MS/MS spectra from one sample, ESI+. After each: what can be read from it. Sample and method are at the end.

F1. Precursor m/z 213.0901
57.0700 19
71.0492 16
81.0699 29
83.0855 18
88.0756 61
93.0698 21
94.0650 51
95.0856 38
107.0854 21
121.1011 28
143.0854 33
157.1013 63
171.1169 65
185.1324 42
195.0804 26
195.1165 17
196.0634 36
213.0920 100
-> Ion formula probably C14H13O2+. This spectrum alone may not be enough to confirm it. RT 17.4 min.

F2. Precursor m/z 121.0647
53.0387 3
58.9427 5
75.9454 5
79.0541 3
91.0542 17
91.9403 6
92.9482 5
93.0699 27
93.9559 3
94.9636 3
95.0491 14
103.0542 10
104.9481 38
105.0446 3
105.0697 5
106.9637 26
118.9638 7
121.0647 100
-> Ion formula C8H9O+; adduct and structure open. RT 17.4 min.

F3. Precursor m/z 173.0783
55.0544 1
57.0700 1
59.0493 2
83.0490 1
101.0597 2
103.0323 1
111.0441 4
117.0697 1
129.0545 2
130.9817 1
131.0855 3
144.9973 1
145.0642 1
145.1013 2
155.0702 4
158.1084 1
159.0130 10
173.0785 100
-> Ion formula probably C6H14NaO4+. Another ion of the same compound would help confirm this. RT 17.5 min.

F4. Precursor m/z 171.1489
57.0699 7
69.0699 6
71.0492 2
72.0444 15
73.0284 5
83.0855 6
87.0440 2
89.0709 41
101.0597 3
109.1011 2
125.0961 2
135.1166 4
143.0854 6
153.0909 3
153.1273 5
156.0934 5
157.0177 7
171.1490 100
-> [M+H]+ of C9H18N2O; a weak lead is 3-Cyclohexyl-1,1-dimethylurea, CN(C)C(=O)NC1CCCCC1 or something close to it. RT 17.5 min.
Chance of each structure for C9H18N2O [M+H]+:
3-Cyclohexyl-1,1-dimethylurea, CN(C)C(=O)NC1CCCCC1, p=32%
none of these, p=68%
Peak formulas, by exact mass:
57.0699 C4H9+
69.0699 C5H9+
71.0492 C4H7O+
72.0444 C3H6NO+
83.0855 C6H11+
89.0709 C3H9N2O+
109.1011 C8H13+
125.0961 C8H13O+
171.1490 precursor

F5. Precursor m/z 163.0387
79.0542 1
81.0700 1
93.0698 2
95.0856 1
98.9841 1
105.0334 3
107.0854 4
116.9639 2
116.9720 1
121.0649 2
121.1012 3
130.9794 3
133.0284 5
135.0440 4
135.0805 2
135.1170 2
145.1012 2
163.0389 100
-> Ion formula C9H7O3+; adduct and structure open. RT 17.5 min.

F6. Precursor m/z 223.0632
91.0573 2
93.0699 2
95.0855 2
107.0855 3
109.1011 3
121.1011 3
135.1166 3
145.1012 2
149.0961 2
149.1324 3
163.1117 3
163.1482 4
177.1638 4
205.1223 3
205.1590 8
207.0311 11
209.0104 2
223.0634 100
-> Fragments with one fitting formula: 107.0855 C8H11+, 95.0855 C7H11+, 93.0699 C7H9+. RT 17.5 min.

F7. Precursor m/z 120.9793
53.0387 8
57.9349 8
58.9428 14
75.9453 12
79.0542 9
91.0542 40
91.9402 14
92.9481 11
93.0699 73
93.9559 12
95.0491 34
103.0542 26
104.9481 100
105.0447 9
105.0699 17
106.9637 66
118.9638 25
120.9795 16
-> Likely nickel adduct ion: NiC2H7O2+. RT 17.5 min.

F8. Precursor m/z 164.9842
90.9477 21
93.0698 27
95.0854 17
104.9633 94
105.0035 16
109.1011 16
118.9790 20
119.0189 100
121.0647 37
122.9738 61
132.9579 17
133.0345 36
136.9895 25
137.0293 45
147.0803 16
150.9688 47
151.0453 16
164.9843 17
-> Losses from the precursor: CO to 136.9895, C2H2O to 122.9738, CH2O2 to 118.9790, C2H4O2 to 104.9633. RT 17.5 min.

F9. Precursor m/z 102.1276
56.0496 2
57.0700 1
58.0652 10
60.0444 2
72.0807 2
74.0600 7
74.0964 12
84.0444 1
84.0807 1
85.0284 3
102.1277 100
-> [M+H]+ of C6H15N; best candidate, uncertain: Triethylamine, CCN(CC)CC. RT 17.5 min.
Chance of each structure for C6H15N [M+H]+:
Triethylamine, CCN(CC)CC, p=56%
none of these, p=44%
Peak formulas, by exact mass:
57.0700 C4H9+
58.0652 C3H8N+
72.0807 C4H10N+
74.0964 C4H12N+
102.1277 precursor

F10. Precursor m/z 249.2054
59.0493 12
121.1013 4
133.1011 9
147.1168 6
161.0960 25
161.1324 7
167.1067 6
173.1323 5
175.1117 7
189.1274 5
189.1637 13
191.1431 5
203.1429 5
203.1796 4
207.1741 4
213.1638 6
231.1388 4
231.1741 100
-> Fragments with one fitting formula: 59.0493 C3H7O+. RT 17.5 min.

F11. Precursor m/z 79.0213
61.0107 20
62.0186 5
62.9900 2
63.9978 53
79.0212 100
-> Best structure, with high confidence: Dimethyl sulfoxide, C[S+](C)[O-] (C2H6OS, [M+H]+). RT 17.5 min.
Chance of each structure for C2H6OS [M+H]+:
Dimethyl sulfoxide, C[S+](C)[O-], p=90%
none of these, p=10%
Peak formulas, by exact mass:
61.0107 C2H5S+
79.0212 precursor

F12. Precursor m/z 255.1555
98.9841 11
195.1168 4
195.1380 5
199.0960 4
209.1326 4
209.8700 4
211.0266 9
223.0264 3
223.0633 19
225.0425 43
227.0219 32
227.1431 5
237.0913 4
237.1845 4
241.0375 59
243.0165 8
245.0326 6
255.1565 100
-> No annotation. RT 17.5 min.

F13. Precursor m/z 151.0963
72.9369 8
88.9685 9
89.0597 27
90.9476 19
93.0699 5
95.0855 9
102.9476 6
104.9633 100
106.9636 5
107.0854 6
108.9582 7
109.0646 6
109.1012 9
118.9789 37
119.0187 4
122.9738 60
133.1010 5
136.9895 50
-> Ion C6H15O4+, likely [M+H]+ of C6H14O4; structure open. Much of the strong signal is not assigned to this ion. RT 17.6 min.

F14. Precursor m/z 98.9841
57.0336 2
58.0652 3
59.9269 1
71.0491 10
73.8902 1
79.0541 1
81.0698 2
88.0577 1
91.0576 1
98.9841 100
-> Unknown. RT 17.6 min.

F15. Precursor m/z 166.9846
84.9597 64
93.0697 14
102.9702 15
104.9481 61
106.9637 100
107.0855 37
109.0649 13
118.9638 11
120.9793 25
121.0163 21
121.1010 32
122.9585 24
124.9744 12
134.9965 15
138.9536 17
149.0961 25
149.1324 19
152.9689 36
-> Likely nickel adduct ion: NiC3H9O4+. RT 17.6 min.

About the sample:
Acquired on: Q Exactive HF
Study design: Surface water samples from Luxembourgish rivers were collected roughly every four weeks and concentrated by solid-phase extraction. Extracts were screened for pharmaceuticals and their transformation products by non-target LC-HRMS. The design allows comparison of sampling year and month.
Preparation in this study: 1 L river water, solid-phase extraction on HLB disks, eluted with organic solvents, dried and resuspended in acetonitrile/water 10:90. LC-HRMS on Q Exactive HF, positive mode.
Setting: river, Luxembourg monitoring
Method: LC-HRMS Q Exactive HF, positive mode
Extract: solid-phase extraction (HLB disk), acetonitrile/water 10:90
Material: river surface water
Study: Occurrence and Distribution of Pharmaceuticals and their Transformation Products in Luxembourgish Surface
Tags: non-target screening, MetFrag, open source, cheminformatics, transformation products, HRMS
